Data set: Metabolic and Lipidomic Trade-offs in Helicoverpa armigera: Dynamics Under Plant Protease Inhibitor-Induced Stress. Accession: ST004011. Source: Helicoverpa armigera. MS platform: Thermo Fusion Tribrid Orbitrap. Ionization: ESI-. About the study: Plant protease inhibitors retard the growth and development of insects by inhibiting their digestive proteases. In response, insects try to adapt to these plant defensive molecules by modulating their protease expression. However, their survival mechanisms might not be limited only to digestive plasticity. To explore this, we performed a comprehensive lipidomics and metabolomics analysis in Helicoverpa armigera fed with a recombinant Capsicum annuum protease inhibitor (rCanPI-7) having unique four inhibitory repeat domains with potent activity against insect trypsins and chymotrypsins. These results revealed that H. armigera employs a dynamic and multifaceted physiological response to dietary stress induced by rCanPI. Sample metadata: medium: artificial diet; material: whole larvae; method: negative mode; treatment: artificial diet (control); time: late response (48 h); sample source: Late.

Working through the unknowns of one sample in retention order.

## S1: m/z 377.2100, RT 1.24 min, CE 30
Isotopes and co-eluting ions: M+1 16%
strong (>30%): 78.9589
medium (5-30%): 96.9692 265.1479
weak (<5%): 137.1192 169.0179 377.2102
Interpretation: Best ion formula, uncertain: C18H34O6P-. (p = 0.81).
Peaks:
- m/z 78.9589 O3P-
- m/z 96.9692 H2O4P-
- m/z 377.2102 precursor

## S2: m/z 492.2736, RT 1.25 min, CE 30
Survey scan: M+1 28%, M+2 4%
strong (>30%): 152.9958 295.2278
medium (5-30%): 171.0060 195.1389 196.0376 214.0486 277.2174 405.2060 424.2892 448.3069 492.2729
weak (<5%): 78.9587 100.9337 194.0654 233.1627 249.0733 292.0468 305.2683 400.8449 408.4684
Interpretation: A weak lead: LPE 18:2;O, C23H44NO8P, [M-H]-. (p = 0.89).
Peaks:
- m/z 78.9587 O3P-
- m/z 152.9958 C3H6O5P-
- m/z 171.0060 C3H8O6P-
- m/z 195.1389 C12H19O2-
- m/z 196.0376 C5H11NO5P-
- m/z 214.0486 C5H13NO6P-
- m/z 277.2174 C18H29O2-
- m/z 295.2278 C18H31O3- loss of C5H12NO5P
- m/z 405.2060 C19H34O7P- loss of C4H9NO
- m/z 492.2729 precursor

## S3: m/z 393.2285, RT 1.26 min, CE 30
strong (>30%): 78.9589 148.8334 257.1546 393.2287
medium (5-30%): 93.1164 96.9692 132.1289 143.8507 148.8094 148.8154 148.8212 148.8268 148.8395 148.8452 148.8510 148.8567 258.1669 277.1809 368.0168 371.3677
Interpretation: The ion is C22H33O6-. A better scan would help confirm this. Much of the strong signal is not assigned to this ion. The spectrum may be mixed.

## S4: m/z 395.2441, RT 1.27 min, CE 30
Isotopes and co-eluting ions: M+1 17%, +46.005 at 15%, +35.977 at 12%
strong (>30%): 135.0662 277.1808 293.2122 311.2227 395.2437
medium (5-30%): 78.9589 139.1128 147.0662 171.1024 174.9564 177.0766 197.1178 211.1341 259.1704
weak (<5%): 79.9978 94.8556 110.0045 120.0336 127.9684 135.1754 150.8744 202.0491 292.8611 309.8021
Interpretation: Tentatively CC(C)(C)c1cc(CCC(=O)OCC(CO)(CO)CO)cc(C(C)(C)C)c1O (C22H36O6, [M-H]-). (p = 0.61).
Candidates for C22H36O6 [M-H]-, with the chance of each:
- 0.61 CC(C)(C)c1cc(CCC(=O)OCC(CO)(CO)CO)cc(C(C)(C)C)c1O
- 0.39 not listed
Peaks:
- m/z 135.0662 C5H11O4-
- m/z 139.1128 C9H15O-
- m/z 147.0662 C6H11O4-
- m/z 171.1024 C9H15O3-
- m/z 177.0766 C7H13O5-
- m/z 197.1178 C11H17O3- loss of C11H18O3
- m/z 211.1341 C12H19O3- loss of C10H16O3
- m/z 259.1704 C17H23O2- loss of C5H12O4
- m/z 277.1808 C17H25O3- loss of C5H10O3
- m/z 293.2122 C18H29O3- loss of C4H6O3
- m/z 311.2227 C18H31O4- loss of C4H4O2
- m/z 395.2437 precursor

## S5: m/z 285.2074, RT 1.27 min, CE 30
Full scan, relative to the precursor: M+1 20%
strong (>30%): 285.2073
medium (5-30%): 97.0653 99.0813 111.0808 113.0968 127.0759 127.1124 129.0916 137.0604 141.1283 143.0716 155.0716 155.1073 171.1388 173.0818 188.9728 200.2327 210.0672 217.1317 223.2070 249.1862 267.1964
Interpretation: Likely formula C16H30O4 ([M-H]-, ion C16H29O4-). Likely class: Fatty Acyls. (p = 0.96).
Peaks:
- m/z 97.0653 C6H9O- loss of C10H20O3
- m/z 99.0813 C6H11O- loss of C10H18O3
- m/z 111.0808 C7H11O- loss of C9H18O3
- m/z 113.0968 C7H13O- loss of C9H16O3
- m/z 127.0759 C7H11O2- loss of C9H18O2
- m/z 127.1124 C8H15O- loss of C8H14O3
- m/z 129.0916 C7H13O2- loss of C9H16O2
- m/z 137.0604 C8H9O2- loss of C8H20O2
- m/z 141.1283 C9H17O- loss of C7H12O3
- m/z 143.0716 C7H11O3- loss of C9H18O
- m/z 155.0716 C8H11O3- loss of C8H18O
- m/z 155.1073 C9H15O2- loss of C7H14O2
- m/z 171.1388 C10H19O2- loss of C6H10O2
- m/z 173.0818 C8H13O4- loss of C8H16
- m/z 223.2070 C15H27O- loss of CH2O3
- m/z 249.1862 C16H25O2- loss of 2 H2O
- m/z 267.1964 C16H27O3- loss of H2O
- m/z 285.2073 precursor

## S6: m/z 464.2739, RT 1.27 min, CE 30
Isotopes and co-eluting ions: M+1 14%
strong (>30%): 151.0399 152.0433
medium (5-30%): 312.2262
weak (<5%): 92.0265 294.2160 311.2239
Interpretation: Likely formula C26H40O7 ([M-H]-, ion C26H39O7-). The selected precursor is its M+1 isotope peak. (p = 0.80)

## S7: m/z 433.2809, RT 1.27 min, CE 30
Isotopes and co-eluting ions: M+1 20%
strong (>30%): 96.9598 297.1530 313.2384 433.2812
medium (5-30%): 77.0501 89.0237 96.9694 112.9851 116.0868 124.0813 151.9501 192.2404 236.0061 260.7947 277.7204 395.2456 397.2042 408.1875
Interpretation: The ion is C22H41O8-. A better scan would help confirm this.

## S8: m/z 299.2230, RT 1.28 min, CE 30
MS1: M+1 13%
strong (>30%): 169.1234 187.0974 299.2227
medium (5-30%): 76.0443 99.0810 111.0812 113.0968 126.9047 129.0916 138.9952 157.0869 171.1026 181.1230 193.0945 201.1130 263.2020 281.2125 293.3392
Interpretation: A weak lead: FA 17:1;O2, C17H32O4, [M-H]-. (p = 0.55).
Peaks:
- m/z 99.0810 C6H11O-
- m/z 111.0812 C7H11O- loss of C10H20O3
- m/z 113.0968 C7H13O- loss of C10H18O3
- m/z 129.0916 C7H13O2- loss of C10H18O2
- m/z 157.0869 C8H13O3- loss of C9H18O
- m/z 169.1234 C10H17O2- loss of C7H14O2
- m/z 171.1026 C9H15O3- loss of C8H16O
- m/z 181.1230 C11H17O2- loss of C6H14O2
- m/z 187.0974 C9H15O4- loss of C8H16
- m/z 201.1130 C10H17O4- loss of C7H14
- m/z 263.2020 C17H27O2- loss of 2 H2O
- m/z 281.2125 C17H29O3- loss of H2O
- m/z 299.2227 precursor

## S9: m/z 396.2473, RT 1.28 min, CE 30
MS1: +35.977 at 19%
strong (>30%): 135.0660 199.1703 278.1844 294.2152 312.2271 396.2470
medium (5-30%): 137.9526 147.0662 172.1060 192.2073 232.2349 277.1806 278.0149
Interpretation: Best ion formula, uncertain: C22H35O6-. The selected precursor is its M+1 isotope peak.

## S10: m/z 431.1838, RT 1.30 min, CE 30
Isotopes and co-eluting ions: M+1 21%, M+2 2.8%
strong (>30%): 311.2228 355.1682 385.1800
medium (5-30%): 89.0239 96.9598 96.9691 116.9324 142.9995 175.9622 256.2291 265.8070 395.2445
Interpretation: Tentative formulas, best first: C19H31N2O7S- (score 0.12, explains 65%). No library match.

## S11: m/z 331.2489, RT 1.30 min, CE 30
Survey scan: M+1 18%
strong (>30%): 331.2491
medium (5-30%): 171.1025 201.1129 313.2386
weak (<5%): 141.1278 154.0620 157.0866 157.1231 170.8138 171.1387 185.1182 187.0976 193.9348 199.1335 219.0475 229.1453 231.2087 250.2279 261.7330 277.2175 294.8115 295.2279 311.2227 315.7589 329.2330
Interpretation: Likely formula C18H36O5 ([M-H]-, ion C18H35O5-). Likely class: Fatty Acyls. (p = 0.96).
Candidates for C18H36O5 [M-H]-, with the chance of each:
- 0.30 9,10,13-trihydroxystearic acid, CCCCCC(O)CCC(O)C(O)CCCCCCCC(=O)O
- 0.03 9,10,12-trihydroxyoctadecanoic acid, CCCCCCC(O)CC(O)C(O)CCCCCCCC(=O)O
- 0.03 9,12,13-trihydroxyoctadecanoic acid, CCCCCC(O)C(O)CCC(O)CCCCCCCC(=O)O (in silico)
- 0.64 not listed
Peaks:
- m/z 141.1278 C9H17O- loss of C9H18O4
- m/z 157.0866 C8H13O3- loss of C10H22O2
- m/z 157.1231 C9H17O2- loss of C9H18O3
- m/z 171.1025 C9H15O3- loss of C9H20O2
- m/z 171.1387 C10H19O2- loss of C8H16O3
- m/z 185.1182 C10H17O3- loss of C8H18O2
- m/z 187.0976 C9H15O4- loss of C9H20O
- m/z 199.1335 C11H19O3- loss of C7H16O2
- m/z 201.1129 C10H17O4- loss of C8H18O
- m/z 229.1453 C12H21O4- loss of C6H14O
- m/z 277.2175 C18H29O2- loss of 3 H2O
- m/z 295.2279 C18H31O3- loss of 2 H2O
- m/z 313.2386 C18H33O4- loss of H2O
- m/z 331.2491 precursor

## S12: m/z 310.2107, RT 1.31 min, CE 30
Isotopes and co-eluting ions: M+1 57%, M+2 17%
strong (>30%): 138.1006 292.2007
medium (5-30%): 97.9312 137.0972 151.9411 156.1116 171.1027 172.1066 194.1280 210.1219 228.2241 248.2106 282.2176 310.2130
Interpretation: The ion is C18H29O4-. The selected precursor is its M+1 isotope peak.

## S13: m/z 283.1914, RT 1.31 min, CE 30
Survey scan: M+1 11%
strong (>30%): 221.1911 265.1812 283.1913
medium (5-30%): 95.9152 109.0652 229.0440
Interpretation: A weak lead: FA 16:2;O2, C16H28O4, [M-H]-. (p = 0.54).
Peaks:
- m/z 109.0652 C7H9O- loss of C9H18O3
- m/z 221.1911 C15H25O- loss of CH2O3
- m/z 265.1812 C16H25O3- loss of H2O
- m/z 283.1913 precursor

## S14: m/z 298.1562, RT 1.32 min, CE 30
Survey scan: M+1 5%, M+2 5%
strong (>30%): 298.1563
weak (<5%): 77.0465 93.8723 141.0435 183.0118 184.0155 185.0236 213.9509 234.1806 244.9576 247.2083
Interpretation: The ion is C16H25O3S-. The selected precursor is its M+1 isotope peak.

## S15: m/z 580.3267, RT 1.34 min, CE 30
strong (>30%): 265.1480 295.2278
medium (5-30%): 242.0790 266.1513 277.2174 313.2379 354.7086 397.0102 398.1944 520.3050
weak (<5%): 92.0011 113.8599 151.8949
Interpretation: A weak lead: LPC 18:2;O, C26H50NO8P, [M+HCOO]-. (p = 0.65).
Peaks:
- m/z 242.0790 C7H17NO6P-
- m/z 265.1480 C18H19NO-•
- m/z 277.2174 C18H29O2-
- m/z 295.2278 C18H31O3-
- m/z 313.2379 C18H33O4-
- m/z 398.1944 C16H33NO8P- loss of C11H18O2
- m/z 520.3050 C25H47NO8P- loss of C2H4O2

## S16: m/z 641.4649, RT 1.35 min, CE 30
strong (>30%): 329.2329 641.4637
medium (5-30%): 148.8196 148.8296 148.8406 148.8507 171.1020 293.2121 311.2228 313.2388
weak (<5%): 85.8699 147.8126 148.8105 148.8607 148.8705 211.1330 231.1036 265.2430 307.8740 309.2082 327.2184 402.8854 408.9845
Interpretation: Tentative formulas, best first: C36H65O9- (score 0.33, explains 48%). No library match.

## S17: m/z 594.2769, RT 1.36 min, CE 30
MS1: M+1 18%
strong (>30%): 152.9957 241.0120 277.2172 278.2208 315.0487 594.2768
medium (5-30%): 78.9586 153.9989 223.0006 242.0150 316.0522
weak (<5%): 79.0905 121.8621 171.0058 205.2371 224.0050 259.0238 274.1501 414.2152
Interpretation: The ion is C27H46O12P-. Likely class: Glycerophospholipids. The selected precursor is its M+1 isotope peak. (p = 0.98)

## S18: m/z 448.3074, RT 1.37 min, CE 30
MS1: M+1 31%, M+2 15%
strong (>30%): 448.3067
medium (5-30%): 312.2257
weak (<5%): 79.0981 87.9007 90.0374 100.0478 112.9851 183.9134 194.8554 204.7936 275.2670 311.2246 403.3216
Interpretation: Best ion formula, uncertain: C26H42NO5-. A better scan would help confirm this.

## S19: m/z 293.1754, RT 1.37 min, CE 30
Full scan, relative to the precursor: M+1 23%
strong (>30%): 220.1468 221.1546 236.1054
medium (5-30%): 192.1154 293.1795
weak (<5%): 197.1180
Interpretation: Tentative formulas, best first: C17H25O4- (score 0.81, explains 92%). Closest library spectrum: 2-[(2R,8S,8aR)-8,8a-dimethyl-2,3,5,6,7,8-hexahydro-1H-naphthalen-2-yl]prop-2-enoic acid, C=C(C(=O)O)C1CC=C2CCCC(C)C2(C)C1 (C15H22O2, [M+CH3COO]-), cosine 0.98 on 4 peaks; too weak to name it.
